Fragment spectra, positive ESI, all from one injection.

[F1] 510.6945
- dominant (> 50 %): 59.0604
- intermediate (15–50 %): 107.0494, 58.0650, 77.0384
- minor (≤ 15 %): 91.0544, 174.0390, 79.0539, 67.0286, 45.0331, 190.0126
Low-mass fragments fit 107.0494 C7H7O+, 91.0544 C7H7+, 79.0539 C6H7+, 77.0384 C6H5+, 59.0604 C2H7N2+, 58.0650 C3H8N+. tR 262 s.

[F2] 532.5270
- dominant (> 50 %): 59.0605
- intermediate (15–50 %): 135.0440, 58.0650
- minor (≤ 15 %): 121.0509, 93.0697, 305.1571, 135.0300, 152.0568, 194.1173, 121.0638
Low-mass fragments fit 135.0300 C5H3N4O+, 93.0697 C7H9+, 59.0605 C2H7N2+, 58.0650 C3H8N+. tR 264 s.

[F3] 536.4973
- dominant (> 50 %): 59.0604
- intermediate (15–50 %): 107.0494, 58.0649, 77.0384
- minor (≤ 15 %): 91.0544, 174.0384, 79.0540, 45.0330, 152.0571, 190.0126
Low-mass fragments fit 107.0494 C7H7O+, 91.0544 C7H7+, 79.0540 C6H7+, 77.0384 C6H5+, 59.0604 C2H7N2+, 58.0649 C3H8N+. tR 265 s.

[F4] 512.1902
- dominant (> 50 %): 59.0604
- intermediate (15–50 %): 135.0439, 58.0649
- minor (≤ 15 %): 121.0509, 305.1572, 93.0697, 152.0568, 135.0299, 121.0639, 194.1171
Low-mass fragments fit 135.0299 C5H3N4O+, 93.0697 C7H9+, 59.0604 C2H7N2+, 58.0649 C3H8N+. tR 265 s.

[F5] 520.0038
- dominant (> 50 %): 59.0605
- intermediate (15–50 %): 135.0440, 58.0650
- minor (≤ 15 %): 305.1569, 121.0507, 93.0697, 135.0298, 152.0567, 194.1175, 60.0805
Low-mass fragments fit 135.0298 C5H3N4O+, 93.0697 C7H9+, 59.0605 C2H7N2+, 58.0650 C3H8N+. tR 266 s.

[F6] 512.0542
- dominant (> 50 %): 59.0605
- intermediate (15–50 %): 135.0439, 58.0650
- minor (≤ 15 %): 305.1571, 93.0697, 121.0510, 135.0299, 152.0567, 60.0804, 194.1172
Low-mass fragments fit 135.0299 C5H3N4O+, 93.0697 C7H9+, 60.0804 C3H10N+, 59.0605 C2H7N2+, 58.0650 C3H8N+. tR 267 s.

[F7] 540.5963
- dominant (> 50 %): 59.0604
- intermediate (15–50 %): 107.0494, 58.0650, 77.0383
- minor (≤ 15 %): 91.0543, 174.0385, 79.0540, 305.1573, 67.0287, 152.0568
Low-mass fragments fit 107.0494 C7H7O+, 91.0543 C7H7+, 79.0540 C6H7+, 77.0383 C6H5+, 59.0604 C2H7N2+, 58.0650 C3H8N+. tR 267 s.

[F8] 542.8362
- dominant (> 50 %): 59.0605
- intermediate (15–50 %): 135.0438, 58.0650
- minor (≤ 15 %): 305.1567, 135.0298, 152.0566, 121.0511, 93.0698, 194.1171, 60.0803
Low-mass fragments fit 135.0298 C5H3N4O+, 93.0698 C7H9+, 59.0605 C2H7N2+, 58.0650 C3H8N+. tR 267 s.

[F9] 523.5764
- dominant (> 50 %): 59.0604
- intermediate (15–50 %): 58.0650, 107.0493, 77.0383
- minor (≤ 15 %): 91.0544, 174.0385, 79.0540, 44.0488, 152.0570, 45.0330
Low-mass fragments fit 107.0493 C7H7O+, 91.0544 C7H7+, 79.0540 C6H7+, 77.0383 C6H5+, 59.0604 C2H7N2+, 58.0650 C3H8N+. tR 271 s.

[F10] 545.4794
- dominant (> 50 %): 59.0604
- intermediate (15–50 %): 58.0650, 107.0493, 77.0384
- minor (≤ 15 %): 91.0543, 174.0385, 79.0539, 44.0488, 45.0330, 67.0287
Low-mass fragments fit 107.0493 C7H7O+, 91.0543 C7H7+, 79.0539 C6H7+, 77.0384 C6H5+, 59.0604 C2H7N2+, 58.0650 C3H8N+. tR 272 s.

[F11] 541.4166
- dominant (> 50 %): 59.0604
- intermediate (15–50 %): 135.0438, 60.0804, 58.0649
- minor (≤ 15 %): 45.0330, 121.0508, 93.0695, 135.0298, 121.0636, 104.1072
Low-mass fragments fit 93.0695 C7H9+, 60.0804 C3H10N+, 59.0604 C2H7N2+, 58.0649 C3H8N+. tR 272 s.

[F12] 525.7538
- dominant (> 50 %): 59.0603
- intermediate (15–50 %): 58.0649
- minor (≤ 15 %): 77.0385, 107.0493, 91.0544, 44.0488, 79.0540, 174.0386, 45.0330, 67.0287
Low-mass fragments fit 107.0493 C7H7O+, 91.0544 C7H7+, 79.0540 C6H7+, 77.0385 C6H5+, 59.0603 C2H7N2+, 58.0649 C3H8N+. tR 272 s.

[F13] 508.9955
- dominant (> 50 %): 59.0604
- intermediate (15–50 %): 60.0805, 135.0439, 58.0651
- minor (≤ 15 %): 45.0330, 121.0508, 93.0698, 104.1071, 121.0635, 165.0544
Low-mass fragments fit 93.0698 C7H9+, 60.0805 C3H10N+, 59.0604 C2H7N2+, 58.0651 C3H8N+. tR 273 s.

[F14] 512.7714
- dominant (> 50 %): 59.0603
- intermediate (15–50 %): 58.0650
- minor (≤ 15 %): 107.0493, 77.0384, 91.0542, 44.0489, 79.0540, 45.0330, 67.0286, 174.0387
Low-mass fragments fit 107.0493 C7H7O+, 91.0542 C7H7+, 79.0540 C6H7+, 77.0384 C6H5+, 59.0603 C2H7N2+, 58.0650 C3H8N+. tR 273 s.

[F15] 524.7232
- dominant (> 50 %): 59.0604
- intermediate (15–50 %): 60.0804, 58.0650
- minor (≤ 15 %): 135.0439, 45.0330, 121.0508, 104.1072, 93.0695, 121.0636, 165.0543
Low-mass fragments fit 104.1072 C5H14NO+, 60.0804 C3H10N+, 59.0604 C2H7N2+, 58.0650 C3H8N+. tR 274 s.

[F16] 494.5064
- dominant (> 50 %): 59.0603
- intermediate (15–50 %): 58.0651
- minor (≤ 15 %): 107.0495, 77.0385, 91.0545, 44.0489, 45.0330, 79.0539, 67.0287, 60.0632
Low-mass fragments fit 107.0495 C7H7O+, 91.0545 C7H7+, 77.0385 C6H5+, 59.0603 C2H7N2+, 58.0651 C3H8N+. tR 275 s.

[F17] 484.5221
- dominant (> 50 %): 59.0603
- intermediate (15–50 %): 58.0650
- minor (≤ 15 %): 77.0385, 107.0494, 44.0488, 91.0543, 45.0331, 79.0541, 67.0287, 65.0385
Low-mass fragments fit 107.0494 C7H7O+, 91.0543 C7H7+, 79.0541 C6H7+, 77.0385 C6H5+, 59.0603 C2H7N2+, 58.0650 C3H8N+, 45.0331 C2H5O+. tR 275 s.

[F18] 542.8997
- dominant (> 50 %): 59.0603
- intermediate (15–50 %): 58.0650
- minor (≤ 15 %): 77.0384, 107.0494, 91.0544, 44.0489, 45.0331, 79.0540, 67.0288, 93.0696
Low-mass fragments fit 107.0494 C7H7O+, 91.0544 C7H7+, 77.0384 C6H5+, 59.0603 C2H7N2+, 58.0650 C3H8N+, 45.0331 C2H5O+. tR 276 s.

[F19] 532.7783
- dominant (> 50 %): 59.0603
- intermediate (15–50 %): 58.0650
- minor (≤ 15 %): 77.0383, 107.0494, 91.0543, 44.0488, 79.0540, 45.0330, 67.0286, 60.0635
Low-mass fragments fit 107.0494 C7H7O+, 91.0543 C7H7+, 77.0383 C6H5+, 59.0603 C2H7N2+, 58.0650 C3H8N+. tR 278 s.

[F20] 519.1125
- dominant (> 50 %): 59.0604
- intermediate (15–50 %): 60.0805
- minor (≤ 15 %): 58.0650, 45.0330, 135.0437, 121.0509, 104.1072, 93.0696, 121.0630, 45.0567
Low-mass fragments fit 104.1072 C5H14NO+, 60.0805 C3H10N+, 59.0604 C2H7N2+, 58.0650 C3H8N+. tR 280 s.

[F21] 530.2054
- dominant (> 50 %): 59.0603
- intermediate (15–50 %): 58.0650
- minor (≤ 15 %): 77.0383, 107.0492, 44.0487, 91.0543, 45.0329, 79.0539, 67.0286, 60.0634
Low-mass fragments fit 107.0492 C7H7O+, 91.0543 C7H7+, 77.0383 C6H5+, 59.0603 C2H7N2+, 58.0650 C3H8N+. tR 281 s.

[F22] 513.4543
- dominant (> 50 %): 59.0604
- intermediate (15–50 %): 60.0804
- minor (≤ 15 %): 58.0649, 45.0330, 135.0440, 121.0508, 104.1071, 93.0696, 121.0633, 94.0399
Low-mass fragments fit 104.1071 C5H14NO+, 60.0804 C3H10N+, 59.0604 C2H7N2+, 58.0649 C3H8N+. tR 281 s.

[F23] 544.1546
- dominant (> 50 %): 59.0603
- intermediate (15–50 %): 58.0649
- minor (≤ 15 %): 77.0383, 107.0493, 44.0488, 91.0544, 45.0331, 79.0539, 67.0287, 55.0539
Low-mass fragments fit 107.0493 C7H7O+, 91.0544 C7H7+, 77.0383 C6H5+, 59.0603 C2H7N2+, 58.0649 C3H8N+. tR 282 s.

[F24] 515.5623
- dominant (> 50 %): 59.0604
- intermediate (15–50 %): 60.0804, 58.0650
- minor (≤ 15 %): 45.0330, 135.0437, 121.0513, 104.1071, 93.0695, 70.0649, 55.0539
Low-mass fragments fit 104.1071 C5H14NO+, 60.0804 C3H10N+, 59.0604 C2H7N2+, 58.0650 C3H8N+. tR 282 s.

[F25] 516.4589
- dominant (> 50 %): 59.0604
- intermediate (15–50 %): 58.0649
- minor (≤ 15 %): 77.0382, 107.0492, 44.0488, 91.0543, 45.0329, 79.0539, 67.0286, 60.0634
Low-mass fragments fit 107.0492 C7H7O+, 91.0543 C7H7+, 77.0382 C6H5+, 59.0604 C2H7N2+, 58.0649 C3H8N+. tR 282 s.

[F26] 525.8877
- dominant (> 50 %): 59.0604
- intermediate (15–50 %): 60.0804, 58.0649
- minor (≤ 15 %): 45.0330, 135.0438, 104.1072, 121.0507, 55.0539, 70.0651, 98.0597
Low-mass fragments fit 104.1072 C5H14NO+, 70.0651 C4H8N+, 60.0804 C3H10N+, 59.0604 C2H7N2+, 58.0649 C3H8N+, 55.0539 C4H7+. tR 283 s.

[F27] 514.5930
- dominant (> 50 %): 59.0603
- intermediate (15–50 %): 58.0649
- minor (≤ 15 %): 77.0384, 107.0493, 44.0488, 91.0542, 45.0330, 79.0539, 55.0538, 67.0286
Low-mass fragments fit 107.0493 C7H7O+, 91.0542 C7H7+, 77.0384 C6H5+, 59.0603 C2H7N2+, 58.0649 C3H8N+. tR 283 s.

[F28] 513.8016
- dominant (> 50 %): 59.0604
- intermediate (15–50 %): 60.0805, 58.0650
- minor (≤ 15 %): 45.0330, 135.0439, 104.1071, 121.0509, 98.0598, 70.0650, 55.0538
Low-mass fragments fit 104.1071 C5H14NO+, 98.0598 C5H8NO+, 70.0650 C4H8N+, 60.0805 C3H10N+, 59.0604 C2H7N2+, 58.0650 C3H8N+. tR 284 s.

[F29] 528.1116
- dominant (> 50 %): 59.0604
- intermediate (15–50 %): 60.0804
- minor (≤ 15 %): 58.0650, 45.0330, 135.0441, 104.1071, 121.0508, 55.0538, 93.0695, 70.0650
Low-mass fragments fit 104.1071 C5H14NO+, 60.0804 C3H10N+, 59.0604 C2H7N2+, 58.0650 C3H8N+. tR 284 s.

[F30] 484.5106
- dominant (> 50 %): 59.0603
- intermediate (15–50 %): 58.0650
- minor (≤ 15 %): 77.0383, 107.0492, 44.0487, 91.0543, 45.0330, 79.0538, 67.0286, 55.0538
Low-mass fragments fit 107.0492 C7H7O+, 91.0543 C7H7+, 77.0383 C6H5+, 59.0603 C2H7N2+, 58.0650 C3H8N+. tR 285 s.

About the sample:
Study organism: Water
Study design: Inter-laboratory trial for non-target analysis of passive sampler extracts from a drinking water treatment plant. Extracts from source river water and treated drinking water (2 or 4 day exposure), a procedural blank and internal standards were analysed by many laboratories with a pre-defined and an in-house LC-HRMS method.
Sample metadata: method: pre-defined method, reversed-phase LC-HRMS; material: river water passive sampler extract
